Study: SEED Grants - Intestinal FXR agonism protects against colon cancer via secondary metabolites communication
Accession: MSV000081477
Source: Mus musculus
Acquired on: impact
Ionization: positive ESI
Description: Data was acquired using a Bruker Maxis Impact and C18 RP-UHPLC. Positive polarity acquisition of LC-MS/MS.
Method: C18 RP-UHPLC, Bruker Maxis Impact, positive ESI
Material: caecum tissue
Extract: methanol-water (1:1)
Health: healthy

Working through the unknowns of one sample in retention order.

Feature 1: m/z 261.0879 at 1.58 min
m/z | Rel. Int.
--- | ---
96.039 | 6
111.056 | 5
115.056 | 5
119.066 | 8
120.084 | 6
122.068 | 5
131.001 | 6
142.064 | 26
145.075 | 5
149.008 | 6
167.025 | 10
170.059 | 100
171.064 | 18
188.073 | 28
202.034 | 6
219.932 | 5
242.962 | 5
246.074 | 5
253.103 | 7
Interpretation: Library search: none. Candidate ion formulas, none certain: C13H13N2O4+ (score 0.13, explains 35%). Fragments with one fitting formula: 142.064 C10H8N+.

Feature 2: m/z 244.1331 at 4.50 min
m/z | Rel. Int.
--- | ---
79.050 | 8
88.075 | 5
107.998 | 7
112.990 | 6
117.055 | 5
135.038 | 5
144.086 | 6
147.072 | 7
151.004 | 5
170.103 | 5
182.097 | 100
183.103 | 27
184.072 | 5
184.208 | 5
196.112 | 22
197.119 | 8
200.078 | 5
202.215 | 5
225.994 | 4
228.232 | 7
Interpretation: Tentative composition C15H18NO2+.

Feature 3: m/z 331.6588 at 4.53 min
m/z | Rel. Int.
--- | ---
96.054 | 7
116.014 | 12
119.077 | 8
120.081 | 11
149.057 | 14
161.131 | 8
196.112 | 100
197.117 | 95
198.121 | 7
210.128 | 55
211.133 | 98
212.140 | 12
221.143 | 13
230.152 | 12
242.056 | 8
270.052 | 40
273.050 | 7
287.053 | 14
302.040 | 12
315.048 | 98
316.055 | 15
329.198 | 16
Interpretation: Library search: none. No formula scored well. Fragments with one fitting formula: 120.081 C8H10N+.

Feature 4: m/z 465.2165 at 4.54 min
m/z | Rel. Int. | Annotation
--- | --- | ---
99.083 | 5 | 
125.094 | 5 | 
137.045 | 6 | 
139.048 | 14 | 
147.116 | 3 | 
167.086 | 4 | C13H11+
181.086 | 5 | C10H13O3+
182.095 | 14 | 
183.102 | 12 | C10H15O3+
196.112 | 100 | C14H14N+
197.117 | 62 | C11H17O3+
198.121 | 6 | 
201.126 | 4 | 
211.135 | 7 | 
237.014 | 5 | 
253.196 | 5 | 
254.120 | 4 | 
269.158 | 4 | 
269.184 | 4 | 
293.212 | 5 | 
317.135 | 3 | 
465.217 | 6 | precursor
Interpretation: Tentative composition C30H29N2O3+.

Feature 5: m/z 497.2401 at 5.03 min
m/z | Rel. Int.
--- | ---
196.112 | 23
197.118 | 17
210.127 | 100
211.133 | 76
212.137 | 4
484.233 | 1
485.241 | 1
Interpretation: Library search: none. Candidate ion formulas, none certain: C29H34N2NaO4+ (score 0.10, explains 100%).

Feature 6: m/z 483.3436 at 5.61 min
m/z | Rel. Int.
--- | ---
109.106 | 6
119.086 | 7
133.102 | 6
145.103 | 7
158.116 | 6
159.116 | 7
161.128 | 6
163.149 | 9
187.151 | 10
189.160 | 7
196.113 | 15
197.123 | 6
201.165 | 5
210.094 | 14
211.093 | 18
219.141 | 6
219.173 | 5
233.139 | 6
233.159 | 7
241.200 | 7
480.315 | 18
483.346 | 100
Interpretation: Tentative composition C29H48NaO4+. This ion alone may not settle the call.

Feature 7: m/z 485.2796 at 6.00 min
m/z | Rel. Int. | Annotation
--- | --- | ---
178.089 | 1 | 
196.112 | 100 | C14H14N+
197.117 | 31 | 
198.121 | 5 | 
210.127 | 43 | C15H16N+
211.133 | 21 | 
212.137 | 3 | 
429.215 | 1 | 
470.255 | 3 | 
471.260 | 1 | 
483.267 | 2 | 
483.343 | 2 | 
485.279 | 42 | precursor
Interpretation: Tentative composition C31H37N2O3+.
Candidates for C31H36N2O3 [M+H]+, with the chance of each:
CN(C)c1ccc(-c2ccc(CN(C(=O)C3CCCCC3)C(Cc3ccccc3)C(=O)O)cc2)cc1 (in silico), p=12%
other, p=88%

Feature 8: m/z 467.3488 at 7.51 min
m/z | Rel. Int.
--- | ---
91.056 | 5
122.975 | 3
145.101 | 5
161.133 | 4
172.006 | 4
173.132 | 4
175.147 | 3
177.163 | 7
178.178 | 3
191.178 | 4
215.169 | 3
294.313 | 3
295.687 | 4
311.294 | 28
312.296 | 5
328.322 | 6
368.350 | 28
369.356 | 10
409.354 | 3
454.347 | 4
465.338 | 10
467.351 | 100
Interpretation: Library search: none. No formula scored well. Fragments with one fitting formula: 173.132 C13H17+, 145.101 C11H13+.

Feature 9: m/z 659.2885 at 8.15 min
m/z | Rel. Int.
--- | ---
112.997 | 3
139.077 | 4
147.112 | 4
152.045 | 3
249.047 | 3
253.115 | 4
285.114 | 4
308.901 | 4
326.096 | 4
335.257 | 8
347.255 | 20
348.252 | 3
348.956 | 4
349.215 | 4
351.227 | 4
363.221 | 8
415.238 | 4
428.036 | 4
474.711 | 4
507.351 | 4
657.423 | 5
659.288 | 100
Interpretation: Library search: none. No formula scored well. Fragments with one fitting formula: 152.045 C6H6N3O2+.

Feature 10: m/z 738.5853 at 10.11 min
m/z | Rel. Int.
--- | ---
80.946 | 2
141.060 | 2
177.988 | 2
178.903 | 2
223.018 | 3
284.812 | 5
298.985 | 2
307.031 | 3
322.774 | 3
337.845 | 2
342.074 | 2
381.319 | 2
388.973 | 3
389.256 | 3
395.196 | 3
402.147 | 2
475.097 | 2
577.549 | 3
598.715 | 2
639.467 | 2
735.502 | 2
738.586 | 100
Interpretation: Tentative composition C41H81NNaO8+. This ion alone may not settle the call.

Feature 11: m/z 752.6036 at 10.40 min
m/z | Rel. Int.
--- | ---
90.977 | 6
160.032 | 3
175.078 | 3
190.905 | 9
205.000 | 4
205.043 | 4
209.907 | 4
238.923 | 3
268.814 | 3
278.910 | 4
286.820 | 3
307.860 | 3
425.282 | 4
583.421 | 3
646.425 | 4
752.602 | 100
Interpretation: Tentative composition C42H83NNaO8+. This ion alone may not settle the call.
